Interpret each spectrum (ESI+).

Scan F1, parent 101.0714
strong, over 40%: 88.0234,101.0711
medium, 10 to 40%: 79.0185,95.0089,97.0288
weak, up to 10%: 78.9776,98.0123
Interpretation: C4H9N2O+; most likely C4H8N2O as [M+H]+. No structure assigned. Observed at 5.8 min.

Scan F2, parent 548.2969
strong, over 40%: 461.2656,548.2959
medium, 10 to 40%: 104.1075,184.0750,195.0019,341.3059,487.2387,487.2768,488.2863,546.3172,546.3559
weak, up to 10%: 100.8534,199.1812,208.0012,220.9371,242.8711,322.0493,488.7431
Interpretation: Tentatively the lipid LPS 18:0 (C24H48NO9P, [M+Na]+). Observed at 5.8 min.

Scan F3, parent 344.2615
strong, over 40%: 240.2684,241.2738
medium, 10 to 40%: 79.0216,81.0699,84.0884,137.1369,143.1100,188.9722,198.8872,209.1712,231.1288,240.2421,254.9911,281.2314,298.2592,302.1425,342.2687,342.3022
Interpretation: Fragments with one fitting formula: 81.0699 C6H9+. Observed at 5.8 min.

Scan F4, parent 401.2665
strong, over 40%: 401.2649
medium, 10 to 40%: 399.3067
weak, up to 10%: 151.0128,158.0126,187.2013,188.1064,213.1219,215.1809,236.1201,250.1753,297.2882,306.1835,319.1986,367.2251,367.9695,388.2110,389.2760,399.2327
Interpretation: Ion formula C23H38NaO4+; adduct and structure open. This ion alone may not settle the call. Observed at 6.2 min.

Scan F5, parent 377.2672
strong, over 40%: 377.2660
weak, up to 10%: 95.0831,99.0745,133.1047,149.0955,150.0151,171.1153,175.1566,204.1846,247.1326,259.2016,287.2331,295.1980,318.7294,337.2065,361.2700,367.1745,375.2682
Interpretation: Tentative composition C21H38NaO4+. This ion alone may not settle the call. Observed at 6.2 min.

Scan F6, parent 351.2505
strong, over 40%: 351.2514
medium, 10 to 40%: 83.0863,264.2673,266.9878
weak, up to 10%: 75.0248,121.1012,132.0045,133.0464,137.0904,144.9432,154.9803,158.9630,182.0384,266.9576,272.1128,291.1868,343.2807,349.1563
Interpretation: Ion formula C19H36NaO4+; adduct and structure open. This ion alone may not settle the call. Observed at 5.9 min.

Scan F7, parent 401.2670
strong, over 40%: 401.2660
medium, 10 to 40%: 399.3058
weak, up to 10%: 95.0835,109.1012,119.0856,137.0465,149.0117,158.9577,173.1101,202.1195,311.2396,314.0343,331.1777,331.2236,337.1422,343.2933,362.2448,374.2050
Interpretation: Tentative composition C23H38NaO4+. This ion alone may not settle the call. Observed at 6.2 min.

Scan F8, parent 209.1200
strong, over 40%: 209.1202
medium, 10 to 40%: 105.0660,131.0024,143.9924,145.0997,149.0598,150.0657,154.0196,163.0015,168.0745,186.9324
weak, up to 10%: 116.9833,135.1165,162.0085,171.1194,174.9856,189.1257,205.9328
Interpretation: No confident match or formula. Observed at 6.2 min.

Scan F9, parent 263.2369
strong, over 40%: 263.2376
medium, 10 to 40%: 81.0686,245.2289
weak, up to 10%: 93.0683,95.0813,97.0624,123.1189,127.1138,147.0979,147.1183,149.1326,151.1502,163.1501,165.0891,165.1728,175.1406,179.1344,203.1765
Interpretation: Ion formula C18H31O+; adduct and structure open. Possibly formed in the source. Observed at 6.2 min.

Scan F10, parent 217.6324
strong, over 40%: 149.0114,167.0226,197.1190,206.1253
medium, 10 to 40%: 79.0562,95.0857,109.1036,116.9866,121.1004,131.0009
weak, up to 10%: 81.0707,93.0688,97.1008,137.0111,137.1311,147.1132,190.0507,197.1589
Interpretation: Unassigned. Observed at 6.2 min.

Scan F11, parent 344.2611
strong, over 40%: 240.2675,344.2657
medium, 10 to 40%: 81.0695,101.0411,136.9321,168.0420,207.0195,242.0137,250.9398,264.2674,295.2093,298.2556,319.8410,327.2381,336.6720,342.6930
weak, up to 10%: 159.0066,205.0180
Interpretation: Losses from the precursor: CH2O2 to 298.2556. Fragments with one fitting formula: 81.0695 C6H9+. Observed at 5.8 min.

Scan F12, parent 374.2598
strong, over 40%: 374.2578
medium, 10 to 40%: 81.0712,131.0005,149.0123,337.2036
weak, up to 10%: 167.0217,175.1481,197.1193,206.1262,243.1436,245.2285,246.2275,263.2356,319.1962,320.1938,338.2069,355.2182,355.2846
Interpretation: Unknown. Observed at 6.1 min.

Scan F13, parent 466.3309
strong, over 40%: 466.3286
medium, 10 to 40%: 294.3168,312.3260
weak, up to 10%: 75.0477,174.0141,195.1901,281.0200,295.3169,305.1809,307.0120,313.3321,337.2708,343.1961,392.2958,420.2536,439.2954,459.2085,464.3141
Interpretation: Ion formula C23H49NO6P+; adduct and structure open. This scan alone may not settle the call. Observed at 5.9 min.

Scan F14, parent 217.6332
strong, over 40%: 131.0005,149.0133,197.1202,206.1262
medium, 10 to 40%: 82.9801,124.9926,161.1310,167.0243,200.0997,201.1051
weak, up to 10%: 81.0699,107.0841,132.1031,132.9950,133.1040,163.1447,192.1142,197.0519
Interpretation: Not annotated. Observed at 6.2 min.

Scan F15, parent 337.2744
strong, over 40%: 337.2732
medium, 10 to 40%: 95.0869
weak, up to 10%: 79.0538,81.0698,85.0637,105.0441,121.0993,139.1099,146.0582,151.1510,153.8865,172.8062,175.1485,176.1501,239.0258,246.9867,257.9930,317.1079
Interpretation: Tentative composition C21H37O3+. Observed at 6.1 min.

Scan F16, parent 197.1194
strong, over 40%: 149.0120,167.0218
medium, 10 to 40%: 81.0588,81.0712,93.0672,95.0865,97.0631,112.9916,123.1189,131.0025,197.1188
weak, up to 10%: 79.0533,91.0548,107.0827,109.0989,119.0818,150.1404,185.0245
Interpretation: Losses from the precursor: C2H2O3 to 123.1189. Fragments with one fitting formula: 95.0865 C7H11+, 91.0548 C7H7+. Observed at 6.1 min.

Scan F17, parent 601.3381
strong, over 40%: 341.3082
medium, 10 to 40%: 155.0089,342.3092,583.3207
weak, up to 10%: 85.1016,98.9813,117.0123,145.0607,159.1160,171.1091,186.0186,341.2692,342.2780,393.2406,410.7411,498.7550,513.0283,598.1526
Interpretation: Tentative composition C27H54O12P+. This scan alone may not settle the call. Observed at 6.2 min.

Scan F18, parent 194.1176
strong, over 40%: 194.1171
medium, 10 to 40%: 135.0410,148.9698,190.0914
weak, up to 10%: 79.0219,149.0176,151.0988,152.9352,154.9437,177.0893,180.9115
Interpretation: C11H16NO2+; most likely C11H15NO2 as [M+H]+. No structure assigned. Observed at 5.9 min.

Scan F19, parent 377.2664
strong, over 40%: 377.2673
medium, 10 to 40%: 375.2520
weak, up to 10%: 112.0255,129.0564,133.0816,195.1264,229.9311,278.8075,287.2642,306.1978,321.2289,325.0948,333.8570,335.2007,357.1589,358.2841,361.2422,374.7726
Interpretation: Ion formula C21H38NaO4+; adduct and structure open. This ion alone may not settle the call. Observed at 6.0 min.

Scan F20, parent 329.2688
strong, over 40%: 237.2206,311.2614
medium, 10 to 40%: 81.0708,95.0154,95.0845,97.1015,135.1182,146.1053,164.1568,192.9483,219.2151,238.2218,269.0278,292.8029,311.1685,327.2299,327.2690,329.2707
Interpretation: Ion formula C19H37O4+; adduct and structure open. Observed at 5.8 min.

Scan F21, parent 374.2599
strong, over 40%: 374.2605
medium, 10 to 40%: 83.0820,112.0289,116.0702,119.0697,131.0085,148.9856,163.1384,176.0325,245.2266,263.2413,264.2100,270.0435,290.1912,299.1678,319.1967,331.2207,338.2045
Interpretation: Fragments with one fitting formula: 119.0697 C5H11O3+, 116.0702 C5H10NO2+. Observed at 6.1 min.

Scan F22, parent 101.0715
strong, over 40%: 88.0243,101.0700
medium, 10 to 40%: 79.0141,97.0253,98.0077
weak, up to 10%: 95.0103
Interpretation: C4H9N2O+; most likely C4H8N2O as [M+H]+. No structure assigned. Observed at 6.2 min.

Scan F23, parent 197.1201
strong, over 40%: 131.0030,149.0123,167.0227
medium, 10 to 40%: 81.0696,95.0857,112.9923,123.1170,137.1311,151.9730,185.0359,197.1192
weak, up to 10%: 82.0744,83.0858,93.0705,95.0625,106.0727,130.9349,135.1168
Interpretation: Not annotated. Observed at 6.1 min.

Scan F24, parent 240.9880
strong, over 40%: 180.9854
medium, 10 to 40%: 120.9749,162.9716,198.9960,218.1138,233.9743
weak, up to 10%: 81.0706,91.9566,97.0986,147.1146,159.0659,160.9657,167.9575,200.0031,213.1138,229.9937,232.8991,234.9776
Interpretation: Likely inorganic or metal-containing ion. This scan alone may not settle the call. Observed at 5.9 min.

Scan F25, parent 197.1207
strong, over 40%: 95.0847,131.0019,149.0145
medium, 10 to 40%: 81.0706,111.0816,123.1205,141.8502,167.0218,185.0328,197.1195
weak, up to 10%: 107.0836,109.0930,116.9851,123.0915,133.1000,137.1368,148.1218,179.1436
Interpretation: Losses from the precursor: C2H2O3 to 123.1205. Observed at 6.1 min.

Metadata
Sample origin: Mus musculus
Acquired on: maXis
Sample metadata: health: autism spectrum disorder model
Title: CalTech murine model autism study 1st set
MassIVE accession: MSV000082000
